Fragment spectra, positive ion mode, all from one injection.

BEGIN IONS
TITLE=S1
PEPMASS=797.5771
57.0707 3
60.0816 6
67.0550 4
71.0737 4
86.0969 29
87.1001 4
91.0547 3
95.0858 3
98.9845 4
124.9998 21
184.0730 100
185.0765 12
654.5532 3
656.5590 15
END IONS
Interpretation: Tentative composition C44H82N2O8P+. The spectrum may be mixed. RT 597 s. Collision energy 40.
Assigned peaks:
- 124.9998 = C2H6O4P+
- 98.9845 = H4O4P+
- 86.0969 = C5H12N+
- 60.0816 = C3H10N+

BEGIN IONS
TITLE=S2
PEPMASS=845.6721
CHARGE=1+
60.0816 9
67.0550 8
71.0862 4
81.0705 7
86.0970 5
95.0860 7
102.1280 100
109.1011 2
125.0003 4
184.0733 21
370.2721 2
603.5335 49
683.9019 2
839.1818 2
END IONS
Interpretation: Small ions: 102.1280 C6H16N+, 95.0860 C7H11+, 81.0705 C6H9+, 67.0550 C5H7+, 60.0816 C3H10N+. RT 612 s. Collision energy 40.

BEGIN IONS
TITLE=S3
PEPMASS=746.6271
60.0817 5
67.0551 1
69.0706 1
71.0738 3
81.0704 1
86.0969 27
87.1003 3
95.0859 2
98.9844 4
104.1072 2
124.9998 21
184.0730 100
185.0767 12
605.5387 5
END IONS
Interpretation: [M+H]+ of SM 37:1;O2, C42H85N2O6P. What was isolated is the M+1 isotope of that ion. RT 577 s. Collision energy 40.

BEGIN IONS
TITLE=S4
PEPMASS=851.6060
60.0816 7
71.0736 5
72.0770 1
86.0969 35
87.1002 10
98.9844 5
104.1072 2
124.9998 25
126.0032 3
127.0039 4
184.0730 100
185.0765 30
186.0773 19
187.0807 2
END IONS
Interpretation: Small ions: 86.0969 C5H12N+, 60.0816 C3H10N+. The spectrum may be mixed. RT 587 s. Collision energy 40.

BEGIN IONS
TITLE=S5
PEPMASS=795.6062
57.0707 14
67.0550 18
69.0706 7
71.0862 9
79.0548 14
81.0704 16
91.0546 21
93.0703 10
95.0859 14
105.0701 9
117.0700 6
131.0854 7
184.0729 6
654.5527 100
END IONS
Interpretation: Ion formula C46H85NO7P+; adduct and structure open. Class: Glycerophospholipids. What was isolated is the M+1 isotope of that ion. The spectrum may be mixed. RT 592 s. Collision energy 40.

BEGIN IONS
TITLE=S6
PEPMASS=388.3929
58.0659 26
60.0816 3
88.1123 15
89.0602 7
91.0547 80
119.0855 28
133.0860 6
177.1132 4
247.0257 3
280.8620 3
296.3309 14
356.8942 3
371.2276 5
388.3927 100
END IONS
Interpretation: [M]+ of C27H50N; probably N-Benzyldimethylstearyl ammonium, CCCCCCCCCCCCCCCCCC[N+](C)(C)Cc1ccccc1 or a near isomer. Class: Benzene and substituted derivatives. RT 595 s. Collision energy 40.
Assigned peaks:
- 388.3927 = precursor
- 296.3309 = C20H42N+ (C7H8 lost)
- 119.0855 = C9H11+
- 91.0547 = C7H7+
- 88.1123 = C5H14N+
- 60.0816 = C3H10N+
- 58.0659 = C3H8N+
Candidates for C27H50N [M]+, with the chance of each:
- N-Benzyldimethylstearyl ammonium, CCCCCCCCCCCCCCCCCC[N+](C)(C)Cc1ccccc1 79%
- hexadecyl-dimethyl-(1-phenylpropan-2-yl)azanium, CCCCCCCCCCCCCCCC[N+](C)(C)C(C)Cc1ccccc1 12%
- something else 9%

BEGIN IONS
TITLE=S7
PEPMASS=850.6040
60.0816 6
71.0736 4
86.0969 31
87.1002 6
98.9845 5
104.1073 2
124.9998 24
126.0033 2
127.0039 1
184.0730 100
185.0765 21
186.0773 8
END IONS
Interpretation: Small ions: 86.0969 C5H12N+, 60.0816 C3H10N+. The spectrum may be mixed. RT 581 s. Collision energy 40.

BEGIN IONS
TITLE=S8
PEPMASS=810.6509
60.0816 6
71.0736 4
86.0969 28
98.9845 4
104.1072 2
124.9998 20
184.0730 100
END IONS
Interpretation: Small ions: 86.0969 C5H12N+, 60.0816 C3H10N+. The spectrum may be mixed. RT 574 s. Collision energy 40.

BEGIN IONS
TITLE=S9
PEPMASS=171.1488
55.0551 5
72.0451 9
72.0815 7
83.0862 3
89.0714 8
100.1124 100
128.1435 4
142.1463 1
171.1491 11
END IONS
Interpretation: C9H19N2O+; most likely C9H18N2O as [M+H]+. No structure assigned. The spectrum may be mixed. RT 598 s. Collision energy 40.
Assigned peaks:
- 171.1491 = precursor
- 100.1124 = C6H14N+ (C3H5NO lost)
- 89.0714 = C3H9N2O+ (C6H10 lost)
- 72.0815 = C4H10N+ (C5H9NO lost)
- 72.0451 = C3H6NO+ (C6H13N lost)
- 55.0551 = C4H7+ (C5H12N2O lost)
Candidates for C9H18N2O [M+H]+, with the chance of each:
- 2-amino-N-cyclohexylpropanamide, CC(N)C(=O)NC1CCCCC1 21%
- something else 79%

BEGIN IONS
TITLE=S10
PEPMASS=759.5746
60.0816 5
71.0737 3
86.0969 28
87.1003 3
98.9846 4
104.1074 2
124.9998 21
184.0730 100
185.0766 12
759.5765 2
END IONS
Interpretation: Likely the lipid PC 34:2 (C42H80NO8P, [M+H]+). What was isolated is the M+1 isotope of that ion. RT 589 s. Collision energy 40.

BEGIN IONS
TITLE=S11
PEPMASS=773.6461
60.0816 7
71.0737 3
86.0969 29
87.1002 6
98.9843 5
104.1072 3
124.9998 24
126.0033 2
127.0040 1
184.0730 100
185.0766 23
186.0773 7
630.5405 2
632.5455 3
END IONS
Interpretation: Likely the lipid SM 39:2;O2 (C44H87N2O6P, [M+H]+). What was isolated is the M+2 isotope of that ion. RT 589 s. Collision energy 40.

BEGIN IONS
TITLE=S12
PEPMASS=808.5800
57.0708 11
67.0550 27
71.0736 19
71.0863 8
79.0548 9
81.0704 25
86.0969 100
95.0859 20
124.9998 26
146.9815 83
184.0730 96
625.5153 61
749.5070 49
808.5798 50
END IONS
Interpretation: Tentative composition C44H84NNaO8P+. RT 578 s. Collision energy 40.
Assigned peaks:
- 808.5798 = precursor
- 749.5070 = C41H75NaO8P+ (C3H9N lost)
- 146.9815 = C2H5NaO4P+
- 95.0859 = C7H11+
- 86.0969 = C5H12N+
- 81.0704 = C6H9+
- 79.0548 = C6H7+
- 71.0863 = C5H11+
- 67.0550 = C5H7+
- 57.0708 = C4H9+

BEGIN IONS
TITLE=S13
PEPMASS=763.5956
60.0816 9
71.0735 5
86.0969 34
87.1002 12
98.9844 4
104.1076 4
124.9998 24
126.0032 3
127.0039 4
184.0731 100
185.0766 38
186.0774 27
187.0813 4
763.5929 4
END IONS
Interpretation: Tentative composition C41H84N2O8P+. RT 585 s. Collision energy 40.
Assigned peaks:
- 763.5929 = precursor
- 124.9998 = C2H6O4P+
- 86.0969 = C5H12N+
- 60.0816 = C3H10N+

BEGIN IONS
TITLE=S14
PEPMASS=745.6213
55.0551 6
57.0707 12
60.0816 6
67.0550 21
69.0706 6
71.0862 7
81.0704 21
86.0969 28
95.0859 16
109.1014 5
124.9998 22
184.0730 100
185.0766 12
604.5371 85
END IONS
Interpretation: Likely the lipid SM 37:1;O2 (C42H85N2O6P, [M+H]+). The spectrum may be mixed. RT 609 s. Collision energy 40.
Assigned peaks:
- 124.9998 = C2H6O4P+
- 109.1014 = C8H13+
- 95.0859 = C7H11+
- 86.0969 = C5H12N+
- 81.0704 = C6H9+
- 71.0862 = C5H11+
- 69.0706 = C5H9+
- 67.0550 = C5H7+
- 60.0816 = C3H10N+
- 57.0707 = C4H9+
- 55.0551 = C4H7+

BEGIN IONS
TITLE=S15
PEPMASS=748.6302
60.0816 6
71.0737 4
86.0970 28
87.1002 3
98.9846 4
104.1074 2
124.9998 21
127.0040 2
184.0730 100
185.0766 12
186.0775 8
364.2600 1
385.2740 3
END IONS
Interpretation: Tentative composition C41H87N3O6P+. Another ion of the same compound would help confirm this. The spectrum may be mixed. RT 585 s. Collision energy 40.
Assigned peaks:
- 124.9998 = C2H6O4P+
- 98.9846 = H4O4P+
- 86.0970 = C5H12N+
- 60.0816 = C3H10N+

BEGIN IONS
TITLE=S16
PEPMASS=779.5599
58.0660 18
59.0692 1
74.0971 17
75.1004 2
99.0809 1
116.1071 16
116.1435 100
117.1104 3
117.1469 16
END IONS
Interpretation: Small ions: 116.1435 C7H18N+, 74.0971 C4H12N+, 58.0660 C3H8N+. The spectrum may be mixed. RT 574 s. Collision energy 40.

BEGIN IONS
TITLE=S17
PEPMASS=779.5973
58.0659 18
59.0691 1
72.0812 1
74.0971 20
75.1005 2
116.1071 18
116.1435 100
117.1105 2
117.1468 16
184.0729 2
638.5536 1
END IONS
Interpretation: Likely the lipid SM 38:2;O2 (C43H85N2O6P, [M+Na]+). Another ion of the same compound would help confirm this. RT 571 s. Collision energy 40.
Assigned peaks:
- 116.1435 = C7H18N+
- 116.1071 = C6H14NO+
- 74.0971 = C4H12N+
- 58.0659 = C3H8N+

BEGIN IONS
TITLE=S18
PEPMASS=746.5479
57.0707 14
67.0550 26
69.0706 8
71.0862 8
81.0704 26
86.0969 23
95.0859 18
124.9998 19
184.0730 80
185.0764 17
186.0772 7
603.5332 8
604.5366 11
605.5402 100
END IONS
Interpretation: Small ions: 95.0859 C7H11+, 86.0969 C5H12N+, 81.0704 C6H9+, 71.0862 C5H11+, 69.0706 C5H9+, 67.0550 C5H7+, 57.0707 C4H9+. The spectrum may be mixed. RT 611 s. Collision energy 40.

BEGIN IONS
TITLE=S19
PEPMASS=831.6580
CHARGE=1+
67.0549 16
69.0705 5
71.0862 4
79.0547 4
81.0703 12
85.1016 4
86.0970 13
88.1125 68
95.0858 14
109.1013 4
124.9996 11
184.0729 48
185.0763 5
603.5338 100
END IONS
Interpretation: Small ions: 95.0858 C7H11+, 88.1125 C5H14N+, 86.0970 C5H12N+, 81.0703 C6H9+, 69.0705 C5H9+, 67.0549 C5H7+. RT 612 s. Collision energy 40.

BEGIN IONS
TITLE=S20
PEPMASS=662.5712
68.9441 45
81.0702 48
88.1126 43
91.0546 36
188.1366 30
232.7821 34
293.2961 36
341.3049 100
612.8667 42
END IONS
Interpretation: Tentative composition C41H76NO5+. Class: Glycerolipids. RT 598 s. Collision energy 40.
Assigned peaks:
- 341.3049 = C21H41O3+
- 91.0546 = C7H7+
- 81.0702 = C6H9+

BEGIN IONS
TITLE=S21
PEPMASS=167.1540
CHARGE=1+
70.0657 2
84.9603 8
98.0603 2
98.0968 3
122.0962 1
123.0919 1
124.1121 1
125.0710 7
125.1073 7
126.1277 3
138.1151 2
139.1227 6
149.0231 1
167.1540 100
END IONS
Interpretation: Ion formula C10H19N2+; adduct and structure open. RT 599 s. Collision energy 40.
Assigned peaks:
- 167.1540 = precursor
- 139.1227 = C8H15N2+ (C2H4 lost)
- 126.1277 = C8H16N+ (C2H3N lost)
- 125.1073 = C7H13N2+ (C3H6 lost)
- 124.1121 = C8H14N+ (C2H5N lost)
- 123.0919 = C7H11N2+ (C3H8 lost)
- 122.0962 = C8H12N+ (C2H7N lost)
- 98.0968 = C6H12N+ (C4H7N lost)
- 70.0657 = C4H8N+ (C6H11N lost)

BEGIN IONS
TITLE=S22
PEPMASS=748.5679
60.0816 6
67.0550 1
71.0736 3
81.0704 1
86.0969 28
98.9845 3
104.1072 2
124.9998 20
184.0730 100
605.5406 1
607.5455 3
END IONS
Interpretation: Small ions: 86.0969 C5H12N+, 60.0816 C3H10N+. Tentative formulas, best first: C42H79NNaO8+ (score 0.17, explains 100%). The spectrum may be mixed. RT 612 s. Collision energy 40.

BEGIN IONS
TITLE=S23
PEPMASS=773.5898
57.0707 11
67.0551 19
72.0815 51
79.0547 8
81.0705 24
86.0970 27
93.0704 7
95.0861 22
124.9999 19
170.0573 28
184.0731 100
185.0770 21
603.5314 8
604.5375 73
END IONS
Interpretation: C43H83NO8P+; most likely C43H82NO8P as [M+H]+. No structure assigned. Class: Glycerophospholipids. What was isolated is the M+1 isotope of that ion. RT 605 s. Collision energy 40.

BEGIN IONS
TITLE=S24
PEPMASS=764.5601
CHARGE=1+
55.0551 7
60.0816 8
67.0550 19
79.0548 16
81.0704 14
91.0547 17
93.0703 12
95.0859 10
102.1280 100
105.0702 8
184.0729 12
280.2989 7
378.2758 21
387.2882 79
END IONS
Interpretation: Small ions: 105.0702 C8H9+, 102.1280 C6H16N+, 95.0859 C7H11+, 93.0703 C7H9+, 91.0547 C7H7+, 81.0704 C6H9+, 79.0548 C6H7+, 67.0550 C5H7+, 60.0816 C3H10N+, 55.0551 C4H7+. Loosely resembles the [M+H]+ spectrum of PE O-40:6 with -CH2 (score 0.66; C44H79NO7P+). RT 588 s. Collision energy 40.

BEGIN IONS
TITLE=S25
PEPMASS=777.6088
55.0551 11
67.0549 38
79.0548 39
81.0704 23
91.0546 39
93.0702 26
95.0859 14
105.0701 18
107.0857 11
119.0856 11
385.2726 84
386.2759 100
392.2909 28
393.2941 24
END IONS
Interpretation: Small ions: 119.0856 C9H11+, 107.0857 C8H11+, 105.0701 C8H9+, 95.0859 C7H11+, 93.0702 C7H9+, 91.0546 C7H7+, 81.0704 C6H9+, 79.0548 C6H7+, 67.0549 C5H7+, 55.0551 C4H7+. The spectrum may be mixed. RT 611 s. Collision energy 40.

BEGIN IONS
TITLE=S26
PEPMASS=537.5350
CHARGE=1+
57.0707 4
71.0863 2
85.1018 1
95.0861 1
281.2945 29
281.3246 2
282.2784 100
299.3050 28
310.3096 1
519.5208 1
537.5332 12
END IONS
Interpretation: [M+H]+ of C34H68N2O2; a weak lead is N-[2-(hexadecanoylamino)ethyl]hexadecanamide, CCCCCCCCCCCCCCCC(=O)NCCNC(=O)CCCCCCCCCCCCCCC or something close to it. RT 585 s. Collision energy 40.
Assigned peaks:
- 537.5332 = precursor
- 299.3050 = C18H39N2O+
- 282.2784 = C18H36NO+
- 281.2945 = C18H37N2+
Candidates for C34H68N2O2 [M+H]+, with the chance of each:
- N-[2-(hexadecanoylamino)ethyl]hexadecanamide, CCCCCCCCCCCCCCCC(=O)NCCNC(=O)CCCCCCCCCCCCCCC 47%
- 2-hexyl-N-[2-(2-hexyldecanoylamino)ethyl]decanamide, CCCCCCCCC(CCCCCC)C(=O)NCCNC(=O)C(CCCCCC)CCCCCCCC 4%
- something else 49%

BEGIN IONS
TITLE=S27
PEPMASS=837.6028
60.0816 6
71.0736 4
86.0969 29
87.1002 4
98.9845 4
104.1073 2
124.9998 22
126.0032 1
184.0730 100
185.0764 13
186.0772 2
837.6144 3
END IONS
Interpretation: Small ions: 86.0969 C5H12N+, 60.0816 C3H10N+. The spectrum may be mixed. RT 587 s. Collision energy 40.

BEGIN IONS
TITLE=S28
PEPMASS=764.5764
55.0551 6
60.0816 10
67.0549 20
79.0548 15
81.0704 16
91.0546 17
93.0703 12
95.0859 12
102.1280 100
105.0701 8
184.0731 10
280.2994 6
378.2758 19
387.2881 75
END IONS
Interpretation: Small ions: 105.0701 C8H9+, 102.1280 C6H16N+, 95.0859 C7H11+, 93.0703 C7H9+, 91.0546 C7H7+, 81.0704 C6H9+, 79.0548 C6H7+, 67.0549 C5H7+, 60.0816 C3H10N+, 55.0551 C4H7+. The spectrum may be mixed. RT 588 s. Collision energy 40.

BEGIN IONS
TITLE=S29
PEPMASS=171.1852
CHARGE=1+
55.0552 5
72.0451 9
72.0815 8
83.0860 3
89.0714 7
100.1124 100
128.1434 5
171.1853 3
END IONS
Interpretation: C10H23N2+; most likely C10H22N2 as [M+H]+. No structure assigned. RT 597 s. Collision energy 40.
Assigned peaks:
- 171.1853 = precursor
- 128.1434 = C8H18N+ (C2H5N lost)
- 100.1124 = C6H14N+ (C4H9N lost)
- 72.0815 = C4H10N+ (C6H13N lost)
- 55.0552 = C4H7+ (C6H16N2 lost)

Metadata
Organism: Mus musculus
Mass spectrometer: Thermo Q Exactive Plus Orbitrap
Treatment: transverse aortic constriction
Time: 2 weeks post-surgery
Material: heart
Genotype: Fgf21 floxed control (wild type)
Method: positive ion mode, reversed phase C18
Sample: surgery: TAC
Study: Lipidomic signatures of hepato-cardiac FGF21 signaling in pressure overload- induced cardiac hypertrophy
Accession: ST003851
